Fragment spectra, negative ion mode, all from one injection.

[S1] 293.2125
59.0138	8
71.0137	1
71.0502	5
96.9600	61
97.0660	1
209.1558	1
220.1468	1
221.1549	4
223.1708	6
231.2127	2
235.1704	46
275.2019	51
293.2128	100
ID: Ion formula C18H29O3-; adduct and structure open. Likely class: Fatty Acyls. Estimated probability 1.00. CE 27.5.
Peak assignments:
- m/z 293.2128 C18H29O3- (precursor)
- m/z 275.2019 C18H27O2- (loss of H2O)
- m/z 235.1704 C15H23O2- (loss of C3H6O)
- m/z 223.1708 C14H23O2- (loss of C4H6O)
- m/z 221.1549 C14H21O2- (loss of C4H8O)
- m/z 71.0502 C4H7O-
- m/z 59.0138 C2H3O2-

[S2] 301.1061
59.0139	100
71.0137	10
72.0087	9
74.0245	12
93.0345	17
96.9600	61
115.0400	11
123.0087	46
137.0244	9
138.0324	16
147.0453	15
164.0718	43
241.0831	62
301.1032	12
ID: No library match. No formula scored well. Small ions: 115.0400 C5H7O3-, 93.0345 C6H5O-, 74.0245 C2H4NO2-, 72.0087 C2H2NO2-, 71.0137 C3H3O2-, 59.0139 C2H3O2-. Possible markers: 93.0345 (phenolate). CE 27.5.

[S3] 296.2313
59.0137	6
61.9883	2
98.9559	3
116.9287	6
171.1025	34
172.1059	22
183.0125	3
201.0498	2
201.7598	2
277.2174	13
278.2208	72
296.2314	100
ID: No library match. No formula scored well. Mass differences fit H2O to 278.2208. Small ions: 59.0137 C2H3O2-. CE 27.5.

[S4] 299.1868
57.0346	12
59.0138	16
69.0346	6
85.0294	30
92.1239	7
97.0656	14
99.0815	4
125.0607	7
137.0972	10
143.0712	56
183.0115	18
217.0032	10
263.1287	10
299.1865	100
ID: Tentatively the lipid FA 16:2;O3 (C16H28O5, [M-H]-). Estimated probability 0.73. CE 27.5.
Peak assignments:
- m/z 299.1865 C16H27O5- (precursor)
- m/z 143.0712 C7H11O3-
- m/z 137.0972 C9H13O-
- m/z 125.0607 C7H9O2-
- m/z 99.0815 C6H11O-
- m/z 97.0656 C6H9O-
- m/z 85.0294 C4H5O2-
- m/z 69.0346 C4H5O-
- m/z 59.0138 C2H3O2-
- m/z 57.0346 C3H5O-

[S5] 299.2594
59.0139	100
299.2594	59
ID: Ion formula probably C18H35O3-. Estimated probability 0.88. CE 27.5.
Peak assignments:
- m/z 299.2594 C18H35O3- (precursor)
- m/z 59.0139 C2H3O2-

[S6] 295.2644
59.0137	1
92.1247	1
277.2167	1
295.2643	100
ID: Ion formula probably C19H35O2-. CE 27.5.

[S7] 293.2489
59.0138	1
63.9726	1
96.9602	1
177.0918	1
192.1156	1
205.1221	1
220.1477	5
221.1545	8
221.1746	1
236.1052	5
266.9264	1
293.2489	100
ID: Ion formula probably C19H33O2-. CE 27.5.

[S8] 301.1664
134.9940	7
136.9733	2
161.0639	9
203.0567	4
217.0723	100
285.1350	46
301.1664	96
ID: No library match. Ranked ion formulas (unconfirmed): C16H21N4O2-, score 0.14; C16H29OS2-, score 0.08. CE 27.5.

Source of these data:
Study organism: Glycine max
MS platform: Q Exactive
Study: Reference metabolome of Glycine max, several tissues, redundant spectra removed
